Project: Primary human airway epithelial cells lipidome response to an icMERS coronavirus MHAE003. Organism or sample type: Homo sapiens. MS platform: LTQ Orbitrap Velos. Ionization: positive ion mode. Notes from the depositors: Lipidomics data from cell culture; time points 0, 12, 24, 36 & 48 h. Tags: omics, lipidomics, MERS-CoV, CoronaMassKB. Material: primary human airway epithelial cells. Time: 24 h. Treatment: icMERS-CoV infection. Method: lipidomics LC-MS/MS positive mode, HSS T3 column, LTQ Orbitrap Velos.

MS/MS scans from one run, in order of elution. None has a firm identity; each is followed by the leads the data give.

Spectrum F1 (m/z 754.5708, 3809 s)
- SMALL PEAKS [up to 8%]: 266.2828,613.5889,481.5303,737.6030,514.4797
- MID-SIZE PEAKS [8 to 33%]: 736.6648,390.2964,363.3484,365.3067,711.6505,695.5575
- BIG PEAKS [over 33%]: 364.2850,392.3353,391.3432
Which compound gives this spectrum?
Ion formula probably C43H81NO7P+. Confidence 0.77.
Peak assignments: 364.2850: C22H38NO3+; 365.3067: C26H39N+•; 391.3432: C25H45NO2+•

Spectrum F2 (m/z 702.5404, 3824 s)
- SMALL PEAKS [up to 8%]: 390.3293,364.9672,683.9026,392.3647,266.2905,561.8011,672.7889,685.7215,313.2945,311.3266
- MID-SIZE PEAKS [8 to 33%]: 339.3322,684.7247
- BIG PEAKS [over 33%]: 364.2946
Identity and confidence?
Likely the lipid PE 34:0 (C39H78NO8P, [M+H-H2O]+). Confidence 0.76.
Peak assignments: 364.2946: C19H43NO3P+

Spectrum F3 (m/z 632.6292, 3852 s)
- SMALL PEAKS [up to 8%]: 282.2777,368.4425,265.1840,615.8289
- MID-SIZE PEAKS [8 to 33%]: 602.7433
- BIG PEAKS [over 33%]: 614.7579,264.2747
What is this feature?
Composition C42H82NO2+; not identified further. This scan alone may not settle the call. Some main peaks are unassigned, so the spectrum may be mixed.

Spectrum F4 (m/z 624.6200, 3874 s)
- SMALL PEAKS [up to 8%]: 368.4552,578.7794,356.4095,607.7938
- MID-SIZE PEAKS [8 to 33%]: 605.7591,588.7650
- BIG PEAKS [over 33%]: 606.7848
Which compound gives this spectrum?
Reads as inorganic or metal-containing ion. Confidence 0.65.

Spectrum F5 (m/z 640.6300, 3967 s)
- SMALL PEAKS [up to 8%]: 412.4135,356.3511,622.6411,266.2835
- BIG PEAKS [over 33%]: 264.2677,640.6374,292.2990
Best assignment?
Tentative formulas, best first: C39H82N3O3+ (91% of fragment height).

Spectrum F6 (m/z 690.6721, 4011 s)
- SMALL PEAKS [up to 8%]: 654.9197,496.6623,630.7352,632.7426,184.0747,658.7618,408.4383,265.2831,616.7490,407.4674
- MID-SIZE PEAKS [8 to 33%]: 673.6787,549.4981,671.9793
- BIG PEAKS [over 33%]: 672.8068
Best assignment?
Reads as inorganic or metal-containing ion. Confidence 0.65.

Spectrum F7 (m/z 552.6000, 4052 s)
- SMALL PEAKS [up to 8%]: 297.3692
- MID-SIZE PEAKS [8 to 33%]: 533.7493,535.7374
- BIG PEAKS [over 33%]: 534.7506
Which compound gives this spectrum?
Reads as inorganic or metal-containing ion. Confidence 0.65.

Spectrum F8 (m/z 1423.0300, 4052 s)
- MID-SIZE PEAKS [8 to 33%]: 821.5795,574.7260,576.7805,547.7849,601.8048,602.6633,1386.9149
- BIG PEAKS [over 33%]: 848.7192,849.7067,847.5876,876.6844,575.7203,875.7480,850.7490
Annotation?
Ion formula probably C77H150NO17P2+. Some main peaks are unassigned, so the spectrum may be mixed.

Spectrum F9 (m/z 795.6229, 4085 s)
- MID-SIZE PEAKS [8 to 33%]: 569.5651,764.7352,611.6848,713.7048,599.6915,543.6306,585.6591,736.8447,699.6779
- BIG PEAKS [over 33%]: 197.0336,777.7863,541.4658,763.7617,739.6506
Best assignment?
Ion formula probably C47H88O7P+. This ion alone may not settle the call.

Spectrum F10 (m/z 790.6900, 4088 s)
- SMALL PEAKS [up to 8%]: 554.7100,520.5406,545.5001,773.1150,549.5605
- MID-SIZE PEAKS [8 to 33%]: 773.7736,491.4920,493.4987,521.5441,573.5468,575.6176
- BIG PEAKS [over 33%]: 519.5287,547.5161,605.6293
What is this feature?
Composition C49H92NO6+; not identified further. This scan alone may not settle the call.

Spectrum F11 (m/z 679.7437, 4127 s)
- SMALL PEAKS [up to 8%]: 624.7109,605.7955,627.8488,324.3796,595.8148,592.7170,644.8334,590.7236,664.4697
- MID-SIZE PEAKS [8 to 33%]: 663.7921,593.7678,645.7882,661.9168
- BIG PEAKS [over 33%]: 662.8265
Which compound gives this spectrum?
Reads as inorganic or metal-containing ion. Confidence 0.65.

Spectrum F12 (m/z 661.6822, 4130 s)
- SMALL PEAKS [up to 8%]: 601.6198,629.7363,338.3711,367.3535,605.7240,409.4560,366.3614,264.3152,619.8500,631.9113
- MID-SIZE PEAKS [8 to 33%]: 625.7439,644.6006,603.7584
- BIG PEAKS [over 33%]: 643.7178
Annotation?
Reads as inorganic or metal-containing ion. Confidence 0.65.

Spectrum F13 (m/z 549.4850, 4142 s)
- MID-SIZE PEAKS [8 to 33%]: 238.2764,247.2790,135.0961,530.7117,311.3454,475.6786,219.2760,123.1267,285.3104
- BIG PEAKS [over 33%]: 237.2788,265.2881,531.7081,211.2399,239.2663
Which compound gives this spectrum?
Composition C35H65O4+; not identified further. This scan alone may not settle the call.

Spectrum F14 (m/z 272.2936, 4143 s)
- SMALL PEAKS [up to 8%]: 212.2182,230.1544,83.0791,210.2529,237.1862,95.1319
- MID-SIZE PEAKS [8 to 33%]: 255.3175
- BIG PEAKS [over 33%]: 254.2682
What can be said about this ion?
Ion formula probably C17H38NO+. Some main peaks are unassigned, so the spectrum may be mixed.

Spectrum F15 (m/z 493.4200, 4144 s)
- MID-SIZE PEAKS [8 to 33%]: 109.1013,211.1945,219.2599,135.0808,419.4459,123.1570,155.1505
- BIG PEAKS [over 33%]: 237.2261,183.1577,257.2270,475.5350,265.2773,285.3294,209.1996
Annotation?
Fragments with one fitting formula: 135.0808 C9H11O+, 109.1013 C8H13+.

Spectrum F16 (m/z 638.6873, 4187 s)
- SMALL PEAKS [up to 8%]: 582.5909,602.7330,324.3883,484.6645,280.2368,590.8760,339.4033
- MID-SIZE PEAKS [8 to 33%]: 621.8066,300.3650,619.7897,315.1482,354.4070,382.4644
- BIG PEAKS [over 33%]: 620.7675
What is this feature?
Reads as inorganic or metal-containing ion. Confidence 0.65.

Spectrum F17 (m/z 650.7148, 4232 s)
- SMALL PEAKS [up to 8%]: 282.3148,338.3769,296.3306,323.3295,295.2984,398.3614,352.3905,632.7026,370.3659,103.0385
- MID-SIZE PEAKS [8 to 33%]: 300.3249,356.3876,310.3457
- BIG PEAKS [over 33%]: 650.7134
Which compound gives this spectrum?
Tentative formulas, best first: C44H92NO+ (78% of fragment height). Top candidate: [M+H]+ of C44H91NO. Under C44H92NO+: assigned ions: 632.7026 C44H90N+, 356.3876 C23H50NO+, 338.3769 C23H48N+, 323.3295 C22H43O+, 310.3457 C21H44N+, 300.3249 C19H42NO+, 296.3306 C20H42N+, 295.2984 C20H39O+, 282.3148 C19H40N+.

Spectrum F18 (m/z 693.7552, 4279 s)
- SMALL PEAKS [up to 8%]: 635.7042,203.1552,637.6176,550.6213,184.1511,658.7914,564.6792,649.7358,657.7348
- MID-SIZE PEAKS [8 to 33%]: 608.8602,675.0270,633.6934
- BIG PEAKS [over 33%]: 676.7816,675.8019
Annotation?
Reads as inorganic or metal-containing ion. Confidence 0.65.

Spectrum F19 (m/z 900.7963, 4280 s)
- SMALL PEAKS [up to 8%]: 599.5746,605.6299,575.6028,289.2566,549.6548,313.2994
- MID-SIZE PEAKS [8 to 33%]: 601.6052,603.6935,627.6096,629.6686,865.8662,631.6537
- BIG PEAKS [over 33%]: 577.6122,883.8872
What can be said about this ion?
Ion formula probably C57H106NO6+.

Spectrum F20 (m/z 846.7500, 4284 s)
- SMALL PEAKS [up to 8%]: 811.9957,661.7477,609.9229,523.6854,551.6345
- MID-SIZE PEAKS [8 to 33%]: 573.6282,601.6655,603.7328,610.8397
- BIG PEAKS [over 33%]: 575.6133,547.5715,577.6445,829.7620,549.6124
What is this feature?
Ion formula probably C53H100NO6+.

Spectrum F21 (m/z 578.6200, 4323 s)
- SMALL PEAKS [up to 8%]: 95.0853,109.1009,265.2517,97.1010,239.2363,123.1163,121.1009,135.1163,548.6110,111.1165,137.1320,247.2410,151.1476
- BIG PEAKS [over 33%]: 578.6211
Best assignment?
C39H80NO+; most likely C39H79NO as [M+H]+. No structure assigned. Confidence 0.84.
Possible structures for C39H79NO [M+H]+ (probability): nonatriacontanamide, CCCCCCCCCCCCCCCCCCCCCCCCCCCCCCCCCCCCCCC(N)=O (18%); something else (82%)
Peak assignments: 95.0853: C7H11+; 97.1010: C7H13+; 109.1009: C8H13+; 111.1165: C8H15+; 121.1009: C9H13+; 123.1163: C9H15+; 135.1163: C10H15+; 137.1320: C10H17+; 151.1476: C11H19+; 239.2363: C16H31O+; 247.2410: C18H31+; 265.2517: C18H33O+; 548.6110: C38H78N+; 578.6211: C39H80NO+ precursor

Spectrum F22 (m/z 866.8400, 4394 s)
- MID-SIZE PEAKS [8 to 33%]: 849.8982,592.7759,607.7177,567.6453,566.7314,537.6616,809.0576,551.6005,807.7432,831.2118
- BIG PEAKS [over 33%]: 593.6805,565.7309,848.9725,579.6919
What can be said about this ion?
Ion formula probably C55H110NO5+. The selected precursor is its M+2 isotope peak.

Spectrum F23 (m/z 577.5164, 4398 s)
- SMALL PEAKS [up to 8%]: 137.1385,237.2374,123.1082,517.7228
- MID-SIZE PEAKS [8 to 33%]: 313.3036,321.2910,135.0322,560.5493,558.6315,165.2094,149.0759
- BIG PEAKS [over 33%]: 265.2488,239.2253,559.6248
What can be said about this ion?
Ion formula probably C37H69O4+.

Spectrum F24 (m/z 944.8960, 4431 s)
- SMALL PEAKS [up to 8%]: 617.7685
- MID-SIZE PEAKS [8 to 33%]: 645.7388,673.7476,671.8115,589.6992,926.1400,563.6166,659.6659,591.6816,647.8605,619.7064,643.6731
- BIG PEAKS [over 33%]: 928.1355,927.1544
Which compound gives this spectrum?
Ion formula probably C61H118NO5+.

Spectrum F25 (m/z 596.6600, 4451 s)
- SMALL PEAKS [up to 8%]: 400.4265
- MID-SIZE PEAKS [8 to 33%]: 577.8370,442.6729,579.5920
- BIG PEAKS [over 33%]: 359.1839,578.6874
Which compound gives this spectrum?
Reads as inorganic or metal-containing ion. Confidence 0.65.

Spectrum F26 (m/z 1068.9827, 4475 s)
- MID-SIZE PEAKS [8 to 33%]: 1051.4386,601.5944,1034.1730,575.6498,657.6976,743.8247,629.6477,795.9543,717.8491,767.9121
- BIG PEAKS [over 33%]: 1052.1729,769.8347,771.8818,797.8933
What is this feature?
Ion formula probably C69H130NO6+.

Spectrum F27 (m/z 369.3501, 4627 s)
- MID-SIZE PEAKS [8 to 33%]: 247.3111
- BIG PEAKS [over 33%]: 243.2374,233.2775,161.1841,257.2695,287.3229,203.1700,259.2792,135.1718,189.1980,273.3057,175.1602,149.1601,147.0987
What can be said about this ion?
Composition C27H45+; not identified further. This scan alone may not settle the call. Some main peaks are unassigned, so the spectrum may be mixed.

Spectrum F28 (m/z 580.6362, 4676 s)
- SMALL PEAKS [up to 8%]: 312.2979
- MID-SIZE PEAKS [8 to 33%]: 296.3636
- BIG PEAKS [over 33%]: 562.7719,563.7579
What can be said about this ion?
Reads as inorganic or metal-containing ion. Confidence 0.80.

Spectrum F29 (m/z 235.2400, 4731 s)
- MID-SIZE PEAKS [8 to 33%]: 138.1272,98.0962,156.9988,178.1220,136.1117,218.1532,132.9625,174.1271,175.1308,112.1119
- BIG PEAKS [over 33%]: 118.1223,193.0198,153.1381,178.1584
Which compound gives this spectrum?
Possibly a dimer of the ion at 118.1223.
